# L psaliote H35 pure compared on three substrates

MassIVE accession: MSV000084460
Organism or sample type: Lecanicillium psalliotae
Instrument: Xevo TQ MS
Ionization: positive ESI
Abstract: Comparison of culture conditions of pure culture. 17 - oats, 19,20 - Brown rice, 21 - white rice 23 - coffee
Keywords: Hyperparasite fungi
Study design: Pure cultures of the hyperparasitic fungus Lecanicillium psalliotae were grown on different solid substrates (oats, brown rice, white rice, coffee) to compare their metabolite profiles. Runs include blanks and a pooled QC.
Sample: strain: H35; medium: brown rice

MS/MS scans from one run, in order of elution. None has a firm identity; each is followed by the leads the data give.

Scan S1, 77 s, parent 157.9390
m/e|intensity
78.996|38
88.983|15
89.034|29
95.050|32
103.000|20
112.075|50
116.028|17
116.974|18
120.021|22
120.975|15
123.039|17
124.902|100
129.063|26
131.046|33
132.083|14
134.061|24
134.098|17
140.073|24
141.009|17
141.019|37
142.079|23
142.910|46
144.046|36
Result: No confident match or formula.

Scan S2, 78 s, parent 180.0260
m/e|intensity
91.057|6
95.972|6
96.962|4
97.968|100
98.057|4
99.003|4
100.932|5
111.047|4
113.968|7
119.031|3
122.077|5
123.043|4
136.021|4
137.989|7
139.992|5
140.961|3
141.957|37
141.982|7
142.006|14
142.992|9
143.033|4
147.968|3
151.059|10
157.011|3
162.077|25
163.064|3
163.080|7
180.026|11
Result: Reads as inorganic or metal-containing ion. (p = 0.80)

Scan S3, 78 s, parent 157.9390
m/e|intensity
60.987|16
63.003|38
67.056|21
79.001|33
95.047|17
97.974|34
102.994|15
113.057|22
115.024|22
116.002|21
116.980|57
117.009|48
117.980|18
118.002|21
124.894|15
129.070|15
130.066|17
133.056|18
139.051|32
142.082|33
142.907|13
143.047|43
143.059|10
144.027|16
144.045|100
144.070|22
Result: No annotation.

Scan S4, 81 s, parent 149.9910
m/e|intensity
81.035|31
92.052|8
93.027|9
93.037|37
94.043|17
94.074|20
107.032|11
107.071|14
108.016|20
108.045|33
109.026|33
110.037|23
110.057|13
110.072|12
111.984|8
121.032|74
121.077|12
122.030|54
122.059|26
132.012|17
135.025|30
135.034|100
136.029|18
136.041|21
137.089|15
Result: Not annotated.

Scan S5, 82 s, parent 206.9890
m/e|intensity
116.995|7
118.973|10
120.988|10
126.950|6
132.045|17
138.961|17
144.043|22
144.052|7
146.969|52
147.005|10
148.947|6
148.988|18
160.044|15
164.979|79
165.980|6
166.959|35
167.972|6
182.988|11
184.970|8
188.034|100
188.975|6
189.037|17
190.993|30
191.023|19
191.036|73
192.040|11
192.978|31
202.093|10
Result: Precursor loses C2H2O to 164.979, C2H4O2 to 146.969.

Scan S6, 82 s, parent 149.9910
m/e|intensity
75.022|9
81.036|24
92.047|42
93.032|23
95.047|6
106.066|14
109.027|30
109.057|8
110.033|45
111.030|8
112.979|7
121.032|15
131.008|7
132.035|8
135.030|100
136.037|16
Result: Unknown.

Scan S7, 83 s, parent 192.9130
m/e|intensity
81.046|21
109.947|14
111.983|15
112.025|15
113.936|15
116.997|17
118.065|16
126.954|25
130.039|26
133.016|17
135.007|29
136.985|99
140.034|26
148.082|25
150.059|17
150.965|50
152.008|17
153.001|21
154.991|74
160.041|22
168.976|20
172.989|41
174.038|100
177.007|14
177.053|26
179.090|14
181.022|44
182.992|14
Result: Unknown.

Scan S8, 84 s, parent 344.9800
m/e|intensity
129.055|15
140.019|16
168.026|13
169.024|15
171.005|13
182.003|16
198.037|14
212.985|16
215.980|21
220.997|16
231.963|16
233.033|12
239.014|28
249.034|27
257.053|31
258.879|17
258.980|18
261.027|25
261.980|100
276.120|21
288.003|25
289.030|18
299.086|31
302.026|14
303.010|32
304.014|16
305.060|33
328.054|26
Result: Precursor loses C3H2O3 to 258.980. By mass alone: 129.055 C6H9O3+.

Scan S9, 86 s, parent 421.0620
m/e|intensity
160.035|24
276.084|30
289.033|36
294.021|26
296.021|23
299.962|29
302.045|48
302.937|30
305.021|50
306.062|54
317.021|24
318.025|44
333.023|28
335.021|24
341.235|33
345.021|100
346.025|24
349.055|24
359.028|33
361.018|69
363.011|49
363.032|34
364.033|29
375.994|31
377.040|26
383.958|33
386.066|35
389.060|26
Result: No confident match or formula.

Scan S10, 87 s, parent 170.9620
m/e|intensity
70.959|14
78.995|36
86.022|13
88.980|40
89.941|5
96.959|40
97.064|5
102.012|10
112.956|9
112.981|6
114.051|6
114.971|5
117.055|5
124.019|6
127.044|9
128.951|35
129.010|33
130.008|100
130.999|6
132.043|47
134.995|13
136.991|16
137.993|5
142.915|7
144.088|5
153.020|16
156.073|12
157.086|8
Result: Precursor loses C2H2O to 128.951.

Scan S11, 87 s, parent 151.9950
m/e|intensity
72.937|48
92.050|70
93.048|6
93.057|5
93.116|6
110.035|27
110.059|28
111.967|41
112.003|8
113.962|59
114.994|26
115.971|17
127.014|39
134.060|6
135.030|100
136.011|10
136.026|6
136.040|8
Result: By mass alone: 112.003 C4H2NO3+.

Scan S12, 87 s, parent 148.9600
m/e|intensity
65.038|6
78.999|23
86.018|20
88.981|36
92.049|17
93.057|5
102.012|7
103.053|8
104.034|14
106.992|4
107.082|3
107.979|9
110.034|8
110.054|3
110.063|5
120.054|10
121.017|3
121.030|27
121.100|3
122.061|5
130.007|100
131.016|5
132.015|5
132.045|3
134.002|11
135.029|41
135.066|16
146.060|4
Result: Not annotated.

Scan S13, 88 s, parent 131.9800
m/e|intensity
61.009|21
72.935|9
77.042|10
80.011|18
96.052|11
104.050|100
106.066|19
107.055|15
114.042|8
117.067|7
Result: Unassigned.

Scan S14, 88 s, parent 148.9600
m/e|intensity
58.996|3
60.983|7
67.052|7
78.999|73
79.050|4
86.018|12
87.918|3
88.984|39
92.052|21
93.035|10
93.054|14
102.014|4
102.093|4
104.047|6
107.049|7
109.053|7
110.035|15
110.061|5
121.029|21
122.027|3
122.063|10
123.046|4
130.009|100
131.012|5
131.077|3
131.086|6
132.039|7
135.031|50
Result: No annotation.

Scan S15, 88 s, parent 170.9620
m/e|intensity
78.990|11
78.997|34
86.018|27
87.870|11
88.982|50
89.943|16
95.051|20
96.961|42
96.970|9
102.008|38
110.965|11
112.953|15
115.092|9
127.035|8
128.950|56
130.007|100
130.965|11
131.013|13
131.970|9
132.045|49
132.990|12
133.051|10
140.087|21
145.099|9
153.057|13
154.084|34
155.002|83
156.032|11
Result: Precursor loses C2H2O to 128.950, C2H2O3 to 96.961.

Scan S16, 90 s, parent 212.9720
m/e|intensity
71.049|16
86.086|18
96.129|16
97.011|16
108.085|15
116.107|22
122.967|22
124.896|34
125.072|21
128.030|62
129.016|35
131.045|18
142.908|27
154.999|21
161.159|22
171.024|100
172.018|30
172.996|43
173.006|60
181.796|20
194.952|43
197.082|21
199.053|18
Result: Unassigned.

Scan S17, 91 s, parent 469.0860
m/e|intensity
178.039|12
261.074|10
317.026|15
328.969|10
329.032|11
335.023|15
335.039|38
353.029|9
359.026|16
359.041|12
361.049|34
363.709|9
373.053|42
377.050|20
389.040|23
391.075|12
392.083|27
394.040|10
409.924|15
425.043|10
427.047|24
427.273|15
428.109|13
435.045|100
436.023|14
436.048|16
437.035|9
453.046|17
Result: Ranked ion formulas (unconfirmed): C26H17N2O5S+ 0.11.

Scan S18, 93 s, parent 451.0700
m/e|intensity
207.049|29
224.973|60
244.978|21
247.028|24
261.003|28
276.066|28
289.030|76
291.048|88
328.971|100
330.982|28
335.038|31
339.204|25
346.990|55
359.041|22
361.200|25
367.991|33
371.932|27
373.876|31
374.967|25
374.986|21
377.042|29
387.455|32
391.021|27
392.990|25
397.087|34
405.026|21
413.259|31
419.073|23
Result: No annotation.

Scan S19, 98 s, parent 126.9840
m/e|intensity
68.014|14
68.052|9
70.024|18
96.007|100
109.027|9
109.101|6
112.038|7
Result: Unknown.
